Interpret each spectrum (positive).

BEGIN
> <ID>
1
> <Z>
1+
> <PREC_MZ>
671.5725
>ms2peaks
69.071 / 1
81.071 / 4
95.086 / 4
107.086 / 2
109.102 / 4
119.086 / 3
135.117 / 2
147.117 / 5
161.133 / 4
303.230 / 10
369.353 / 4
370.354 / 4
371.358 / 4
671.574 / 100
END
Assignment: Ion C45H76NaO2+, likely [M+Na]+ of C45H76O2; structure open. A better scan would help confirm this. Estimated probability 0.91. RT 816 s.
Annotated peaks: 671.574 = C45H76NaO2+ (precursor); 369.353 = C27H45+; 303.230 = C18H32NaO2+; 161.133 = C12H17+; 147.117 = C11H15+; 135.117 = C10H15+; 119.086 = C9H11+; 109.102 = C8H13+; 107.086 = C8H11+; 95.086 = C7H11+; 81.071 = C6H9+; 69.071 = C5H9+

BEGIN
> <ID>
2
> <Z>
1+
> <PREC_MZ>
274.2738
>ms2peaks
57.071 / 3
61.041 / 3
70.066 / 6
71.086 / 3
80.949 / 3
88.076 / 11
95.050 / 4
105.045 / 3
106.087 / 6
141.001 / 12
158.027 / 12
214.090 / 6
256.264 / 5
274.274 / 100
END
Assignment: Ion formula C16H36NO2+; adduct and structure open. RT 821 s.

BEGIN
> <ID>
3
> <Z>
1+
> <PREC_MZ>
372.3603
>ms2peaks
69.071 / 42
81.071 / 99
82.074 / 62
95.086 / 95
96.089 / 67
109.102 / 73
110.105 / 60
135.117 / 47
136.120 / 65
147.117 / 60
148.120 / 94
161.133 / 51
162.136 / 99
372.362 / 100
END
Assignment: By mass alone: 161.133 C12H17+, 147.117 C11H15+, 135.117 C10H15+, 109.102 C8H13+, 95.086 C7H11+, 81.071 C6H9+, 69.071 C5H9+. No formula scored well. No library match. RT 810 s.

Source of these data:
Species: Homo sapiens
Material: plasma
Extract: chloroform/methanol (2:1)
Project: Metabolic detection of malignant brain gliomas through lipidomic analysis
